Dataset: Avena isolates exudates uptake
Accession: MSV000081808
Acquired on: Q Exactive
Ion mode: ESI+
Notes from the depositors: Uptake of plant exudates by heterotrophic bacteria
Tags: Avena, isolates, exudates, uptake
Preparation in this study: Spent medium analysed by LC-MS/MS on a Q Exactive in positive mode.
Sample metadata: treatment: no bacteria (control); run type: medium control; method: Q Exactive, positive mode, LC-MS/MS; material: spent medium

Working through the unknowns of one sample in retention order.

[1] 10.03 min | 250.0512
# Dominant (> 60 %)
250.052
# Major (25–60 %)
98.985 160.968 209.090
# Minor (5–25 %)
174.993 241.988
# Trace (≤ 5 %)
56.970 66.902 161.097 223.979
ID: Reads as inorganic or metal-containing ion. (p = 0.80)

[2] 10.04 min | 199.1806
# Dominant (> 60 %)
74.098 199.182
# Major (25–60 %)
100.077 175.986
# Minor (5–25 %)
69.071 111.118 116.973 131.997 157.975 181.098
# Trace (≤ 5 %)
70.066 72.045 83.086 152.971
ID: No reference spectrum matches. No formula scored well. Low-mass fragments fit 111.118 C8H15+, 100.077 C5H10NO+, 74.098 C4H12N+, 69.071 C5H9+.

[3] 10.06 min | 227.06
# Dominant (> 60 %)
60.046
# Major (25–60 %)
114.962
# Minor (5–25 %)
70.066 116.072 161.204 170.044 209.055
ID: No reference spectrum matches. No formula scored well. Low-mass fragments fit 70.066 C4H8N+.

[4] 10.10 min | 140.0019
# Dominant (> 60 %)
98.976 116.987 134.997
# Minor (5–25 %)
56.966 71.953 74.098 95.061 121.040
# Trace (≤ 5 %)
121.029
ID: Reads as inorganic or metal-containing ion. (p = 0.80)

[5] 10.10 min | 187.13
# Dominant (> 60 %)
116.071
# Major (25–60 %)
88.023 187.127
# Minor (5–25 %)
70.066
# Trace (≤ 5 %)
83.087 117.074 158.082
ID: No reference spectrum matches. No formula scored well.

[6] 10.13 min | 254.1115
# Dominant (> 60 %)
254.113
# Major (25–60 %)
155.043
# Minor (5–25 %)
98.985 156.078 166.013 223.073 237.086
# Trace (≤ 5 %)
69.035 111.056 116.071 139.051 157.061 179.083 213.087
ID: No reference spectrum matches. No formula scored well. Low-mass fragments fit 157.061 C6H9N2O3+, 156.078 C6H10N3O2+, 116.071 C5H10NO2+, 111.056 C5H7N2O+, 69.035 C4H5O+.

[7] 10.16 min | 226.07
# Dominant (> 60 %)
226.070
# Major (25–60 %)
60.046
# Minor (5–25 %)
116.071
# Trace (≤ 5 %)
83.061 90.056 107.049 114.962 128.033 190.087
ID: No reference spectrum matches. No formula scored well. Low-mass fragments fit 116.071 C5H10NO2+, 90.056 C3H8NO2+, 83.061 C4H7N2+.

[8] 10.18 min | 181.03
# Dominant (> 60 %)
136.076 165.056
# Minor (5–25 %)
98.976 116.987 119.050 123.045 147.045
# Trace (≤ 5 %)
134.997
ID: Reads as calcium adduct ion (CaC9H10Na+). This scan alone may not settle the call. (p = 0.93)

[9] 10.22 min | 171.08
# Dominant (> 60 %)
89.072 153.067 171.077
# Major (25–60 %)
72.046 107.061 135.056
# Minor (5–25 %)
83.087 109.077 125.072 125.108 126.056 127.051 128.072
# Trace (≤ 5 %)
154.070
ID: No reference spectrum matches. No formula scored well. Low-mass fragments fit 83.087 C6H11+.

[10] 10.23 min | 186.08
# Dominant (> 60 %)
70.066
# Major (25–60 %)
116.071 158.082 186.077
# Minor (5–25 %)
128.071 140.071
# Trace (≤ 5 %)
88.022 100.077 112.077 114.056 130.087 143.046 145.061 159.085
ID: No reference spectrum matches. No formula scored well. Low-mass fragments fit 70.066 C4H8N+.

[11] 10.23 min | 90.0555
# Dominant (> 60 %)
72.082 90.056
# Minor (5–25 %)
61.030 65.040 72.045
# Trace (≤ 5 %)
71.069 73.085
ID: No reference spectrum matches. No formula scored well. Low-mass fragments fit 72.045 C3H6NO+.

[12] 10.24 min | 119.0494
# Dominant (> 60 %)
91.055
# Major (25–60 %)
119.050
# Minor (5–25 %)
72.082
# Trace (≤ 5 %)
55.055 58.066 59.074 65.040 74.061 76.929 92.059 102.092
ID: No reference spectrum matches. No formula scored well. Low-mass fragments fit 91.055 C7H7+, 72.082 C4H10N+.

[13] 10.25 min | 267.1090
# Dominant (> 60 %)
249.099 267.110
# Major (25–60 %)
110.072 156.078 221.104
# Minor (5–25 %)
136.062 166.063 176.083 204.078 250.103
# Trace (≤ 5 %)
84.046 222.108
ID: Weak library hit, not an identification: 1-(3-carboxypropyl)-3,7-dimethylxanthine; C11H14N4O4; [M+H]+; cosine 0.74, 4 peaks. No formula scored well. Low-mass fragments fit 156.078 C6H10N3O2+, 136.062 C5H6N5+.

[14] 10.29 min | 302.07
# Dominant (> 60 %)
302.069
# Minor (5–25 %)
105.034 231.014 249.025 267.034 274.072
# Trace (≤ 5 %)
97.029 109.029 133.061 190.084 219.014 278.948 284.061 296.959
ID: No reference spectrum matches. No formula scored well. Low-mass fragments fit 109.029 C6H5O2+, 97.029 C5H5O2+.

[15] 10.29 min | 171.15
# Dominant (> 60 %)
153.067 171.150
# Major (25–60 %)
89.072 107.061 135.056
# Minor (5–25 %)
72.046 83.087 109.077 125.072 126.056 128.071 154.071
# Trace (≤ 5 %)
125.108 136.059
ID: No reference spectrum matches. No formula scored well. Low-mass fragments fit 89.072 C3H9N2O+, 83.087 C6H11+, 72.046 C3H6NO+.
